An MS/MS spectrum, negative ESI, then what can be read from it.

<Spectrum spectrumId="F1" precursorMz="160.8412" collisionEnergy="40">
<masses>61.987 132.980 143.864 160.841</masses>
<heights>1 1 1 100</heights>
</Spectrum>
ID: Likely inorganic or metal-containing ion. A better scan would help confirm this. RT = 355 s

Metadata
Source: Homo sapiens
Mass spectrometer: Thermo Q Exactive HF-X Orbitrap
Strain: SNU-668 Erastin-resistant
Genotype: ESRP1 knockdown (shRNA)
Method: negative ion mode
Material: gastric cancer cells
Sample metadata: treatment: Knockout; sample source: siESRP1_4
Dataset: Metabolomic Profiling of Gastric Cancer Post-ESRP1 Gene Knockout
